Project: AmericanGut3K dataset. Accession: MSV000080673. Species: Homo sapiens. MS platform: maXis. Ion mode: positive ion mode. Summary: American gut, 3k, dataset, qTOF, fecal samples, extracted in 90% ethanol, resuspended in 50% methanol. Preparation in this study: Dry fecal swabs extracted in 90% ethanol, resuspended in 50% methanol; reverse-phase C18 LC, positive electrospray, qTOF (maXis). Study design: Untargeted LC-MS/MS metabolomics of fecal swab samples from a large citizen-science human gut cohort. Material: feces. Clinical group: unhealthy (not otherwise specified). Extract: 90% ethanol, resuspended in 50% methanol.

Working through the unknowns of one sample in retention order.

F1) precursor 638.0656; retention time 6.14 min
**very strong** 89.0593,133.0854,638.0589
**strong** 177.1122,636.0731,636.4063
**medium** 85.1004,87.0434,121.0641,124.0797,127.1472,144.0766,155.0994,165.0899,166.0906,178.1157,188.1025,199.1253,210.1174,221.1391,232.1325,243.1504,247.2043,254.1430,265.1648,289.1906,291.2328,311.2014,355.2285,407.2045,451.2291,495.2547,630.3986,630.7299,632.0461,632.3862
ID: Small ions: 127.1472 C9H19+, 89.0593 C4H9O2+, 87.0434 C4H7O2+, 85.1004 C6H13+. Commonly read as 89.0593 (polyethylene glycol unit), though other structures fit.

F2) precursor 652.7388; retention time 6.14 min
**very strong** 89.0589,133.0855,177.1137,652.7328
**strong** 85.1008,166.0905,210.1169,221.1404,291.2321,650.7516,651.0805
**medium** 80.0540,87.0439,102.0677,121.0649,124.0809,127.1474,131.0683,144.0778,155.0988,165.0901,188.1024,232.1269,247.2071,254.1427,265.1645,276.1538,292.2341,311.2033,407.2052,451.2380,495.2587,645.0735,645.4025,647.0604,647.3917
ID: Small ions: 127.1474 C9H19+, 121.0649 C8H9O+, 89.0589 C4H9O2+, 87.0439 C4H7O2+, 85.1008 C6H13+. Commonly read as 89.0589 (polyethylene glycol unit), though other structures fit.

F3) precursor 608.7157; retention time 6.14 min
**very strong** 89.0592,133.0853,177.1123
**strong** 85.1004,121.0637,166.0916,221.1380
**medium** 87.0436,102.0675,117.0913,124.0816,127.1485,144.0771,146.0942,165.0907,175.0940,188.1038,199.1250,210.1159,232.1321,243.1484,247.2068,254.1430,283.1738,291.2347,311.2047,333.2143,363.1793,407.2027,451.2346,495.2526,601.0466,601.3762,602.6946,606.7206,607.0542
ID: Small ions: 127.1485 C9H19+, 117.0913 C6H13O2+, 89.0592 C4H9O2+, 87.0436 C4H7O2+, 85.1004 C6H13+. Commonly read as 89.0592 (polyethylene glycol unit), though other structures fit.

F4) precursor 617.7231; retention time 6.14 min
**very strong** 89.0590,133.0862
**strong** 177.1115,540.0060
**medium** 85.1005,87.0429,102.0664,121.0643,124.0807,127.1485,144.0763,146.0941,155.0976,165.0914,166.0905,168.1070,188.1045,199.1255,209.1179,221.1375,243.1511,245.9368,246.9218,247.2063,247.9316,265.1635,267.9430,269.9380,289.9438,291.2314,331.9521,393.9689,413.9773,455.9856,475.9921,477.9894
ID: Small ions: 144.0763 C5H10N3O2+, 133.0862 C6H13O3+, 127.1485 C9H19+, 89.0590 C4H9O2+, 87.0429 C4H7O2+, 85.1005 C6H13+. Commonly read as 133.0862 (polyethylene glycol unit), 89.0590 (polyethylene glycol unit), though other structures fit.

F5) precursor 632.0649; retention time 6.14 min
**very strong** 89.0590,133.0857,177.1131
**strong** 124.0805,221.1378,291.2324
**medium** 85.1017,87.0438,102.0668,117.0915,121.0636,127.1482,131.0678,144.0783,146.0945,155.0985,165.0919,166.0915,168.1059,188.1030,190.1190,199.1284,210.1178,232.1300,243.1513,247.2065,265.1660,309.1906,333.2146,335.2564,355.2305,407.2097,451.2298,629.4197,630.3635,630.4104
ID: Small ions: 127.1482 C9H19+, 117.0915 C6H13O2+, 89.0590 C4H9O2+, 87.0438 C4H7O2+, 85.1017 C6H13+. Commonly read as 89.0590 (polyethylene glycol unit), though other structures fit.

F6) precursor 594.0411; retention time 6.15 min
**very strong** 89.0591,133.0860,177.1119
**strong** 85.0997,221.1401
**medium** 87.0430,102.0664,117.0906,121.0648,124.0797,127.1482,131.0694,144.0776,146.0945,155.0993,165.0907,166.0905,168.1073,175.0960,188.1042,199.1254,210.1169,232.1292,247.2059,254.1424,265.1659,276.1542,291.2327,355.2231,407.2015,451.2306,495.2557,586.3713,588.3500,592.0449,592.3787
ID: Small ions: 133.0860 C6H13O3+, 127.1482 C9H19+, 89.0591 C4H9O2+, 87.0430 C4H7O2+. Commonly read as 133.0860 (polyethylene glycol unit), 89.0591 (polyethylene glycol unit), though other structures fit.

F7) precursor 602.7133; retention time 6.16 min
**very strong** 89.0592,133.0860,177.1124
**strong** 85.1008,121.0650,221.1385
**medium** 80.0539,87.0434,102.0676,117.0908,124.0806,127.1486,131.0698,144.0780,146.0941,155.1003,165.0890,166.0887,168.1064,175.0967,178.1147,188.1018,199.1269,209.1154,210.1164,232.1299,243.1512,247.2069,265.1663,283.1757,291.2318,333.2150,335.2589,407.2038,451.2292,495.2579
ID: Small ions: 133.0860 C6H13O3+, 127.1486 C9H19+, 121.0650 C8H9O+, 89.0592 C4H9O2+, 87.0434 C4H7O2+, 85.1008 C6H13+. Commonly read as 133.0860 (polyethylene glycol unit), 89.0592 (polyethylene glycol unit), though other structures fit.

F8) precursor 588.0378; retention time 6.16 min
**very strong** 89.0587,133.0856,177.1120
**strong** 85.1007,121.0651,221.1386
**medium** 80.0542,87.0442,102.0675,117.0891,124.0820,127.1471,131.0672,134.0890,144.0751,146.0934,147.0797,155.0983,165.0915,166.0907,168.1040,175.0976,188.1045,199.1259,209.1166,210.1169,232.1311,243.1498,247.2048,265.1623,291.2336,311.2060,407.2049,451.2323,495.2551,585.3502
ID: Small ions: 165.0915 C10H13O2+, 127.1471 C9H19+, 121.0651 C8H9O+, 89.0587 C4H9O2+, 87.0442 C4H7O2+, 85.1007 C6H13+. Commonly read as 89.0587 (polyethylene glycol unit), though other structures fit.

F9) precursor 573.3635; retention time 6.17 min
**very strong** 89.0591 [C4H9O2+],133.0862 [C6H13O3+],177.1122 [C8H17O4+]
**strong** 199.1251,221.1381 [C10H21O5+]
**medium** 80.0538,85.1008 [C6H13+],87.0429 [C4H7O2+],102.0671,117.0903 [C6H13O2+],121.0642 [C8H9O+],124.0807,127.1477 [C9H19+],131.0702 [C6H11O3+],134.0888,144.0753,146.0939,147.0802 [C10H11O+],155.0999,164.1037,165.0902 [C10H13O2+],166.0908,168.1071,175.0960 [C8H15O4+],188.1044,190.1210,209.1172 [C12H17O3+],210.1169,243.1506,247.2062 [C17H27O+],265.1637 [C12H25O6+],291.2321 [C19H31O2+],311.2019 [C21H27O2+],333.2182,355.2306 [C16H35O8+],451.2324
ID: Ion C30H53O10+, likely [M+H]+ of C30H52O10; structure open.

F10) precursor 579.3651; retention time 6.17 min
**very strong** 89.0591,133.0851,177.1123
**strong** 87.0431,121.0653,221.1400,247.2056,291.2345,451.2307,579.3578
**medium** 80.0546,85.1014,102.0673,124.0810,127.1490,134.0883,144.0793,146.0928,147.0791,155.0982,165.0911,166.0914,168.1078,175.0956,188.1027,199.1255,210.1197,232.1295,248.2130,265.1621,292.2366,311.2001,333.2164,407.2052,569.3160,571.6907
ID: Small ions: 121.0653 C8H9O+, 89.0591 C4H9O2+, 87.0431 C4H7O2+, 85.1014 C6H13+. Commonly read as 89.0591 (polyethylene glycol unit), though other structures fit.

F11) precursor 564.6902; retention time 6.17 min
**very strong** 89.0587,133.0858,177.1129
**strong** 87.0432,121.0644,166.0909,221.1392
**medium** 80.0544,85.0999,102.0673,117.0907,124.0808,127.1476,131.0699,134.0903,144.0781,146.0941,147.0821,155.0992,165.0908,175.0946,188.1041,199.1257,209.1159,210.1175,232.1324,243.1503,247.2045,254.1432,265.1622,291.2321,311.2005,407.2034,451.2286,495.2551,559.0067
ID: Small ions: 127.1476 C9H19+, 89.0587 C4H9O2+, 87.0432 C4H7O2+. Commonly read as 89.0587 (polyethylene glycol unit), though other structures fit.

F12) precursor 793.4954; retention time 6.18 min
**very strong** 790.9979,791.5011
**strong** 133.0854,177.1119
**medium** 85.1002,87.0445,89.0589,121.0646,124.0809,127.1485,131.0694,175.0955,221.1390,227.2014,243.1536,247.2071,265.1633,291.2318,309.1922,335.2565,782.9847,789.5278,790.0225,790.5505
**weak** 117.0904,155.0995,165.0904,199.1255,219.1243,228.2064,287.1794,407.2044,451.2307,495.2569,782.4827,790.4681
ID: Small ions: 127.1485 C9H19+, 89.0589 C4H9O2+, 87.0445 C4H7O2+, 85.1002 C6H13+. Commonly read as 89.0589 (polyethylene glycol unit), though other structures fit.

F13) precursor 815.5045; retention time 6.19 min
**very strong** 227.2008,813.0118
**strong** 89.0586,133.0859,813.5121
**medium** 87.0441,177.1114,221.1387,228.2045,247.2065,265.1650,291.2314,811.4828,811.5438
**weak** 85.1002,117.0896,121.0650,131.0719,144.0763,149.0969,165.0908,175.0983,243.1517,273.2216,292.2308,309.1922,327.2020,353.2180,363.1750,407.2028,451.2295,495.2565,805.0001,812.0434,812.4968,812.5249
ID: Small ions: 89.0586 C4H9O2+, 87.0441 C4H7O2+. Commonly read as 89.0586 (polyethylene glycol unit), though other structures fit.

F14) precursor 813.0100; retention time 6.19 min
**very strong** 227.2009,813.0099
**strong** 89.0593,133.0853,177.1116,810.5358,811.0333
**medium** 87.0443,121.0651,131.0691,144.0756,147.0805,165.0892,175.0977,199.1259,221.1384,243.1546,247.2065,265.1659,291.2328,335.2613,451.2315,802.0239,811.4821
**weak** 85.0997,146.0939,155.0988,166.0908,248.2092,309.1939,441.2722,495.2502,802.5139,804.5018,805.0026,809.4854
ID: Small ions: 144.0756 C5H10N3O2+, 121.0651 C8H9O+, 89.0593 C4H9O2+, 87.0443 C4H7O2+. Commonly read as 89.0593 (polyethylene glycol unit), though other structures fit.

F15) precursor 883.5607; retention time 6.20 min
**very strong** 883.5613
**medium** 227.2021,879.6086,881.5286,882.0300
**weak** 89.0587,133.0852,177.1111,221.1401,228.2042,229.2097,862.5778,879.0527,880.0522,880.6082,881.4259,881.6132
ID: Ion formula probably C42H84NaO17+.

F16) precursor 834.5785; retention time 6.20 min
**very strong** 227.2008 [C14H27O2+],834.5793 [C40H84NO16+ precursor]
**medium** 89.0589 [C4H9O2+],133.0853 [C6H13O3+],177.1130,228.2053,833.0539
**weak** 85.1009,87.0438,117.0902,131.0709,175.0959,221.1368,229.2085,247.2064,271.2341,291.2335,407.2059,451.2330,639.3554,817.5513,818.5627,832.5477
ID: [M+NH4]+ of C40H80O16; probably CCCCCCCCCCCC(=O)OCCOCCOCCOCCOCCOCCOCCOCCOCCOCCOCCOCCOCCOCCO or a near isomer. Likely class: Fatty Acyls.
Ranked candidates for C40H80O16 [M+NH4]+: CCCCCCCCCCCC(=O)OCCOCCOCCOCCOCCOCCOCCOCCOCCOCCOCCOCCOCCOCCO: 0.76 | not listed: 0.24
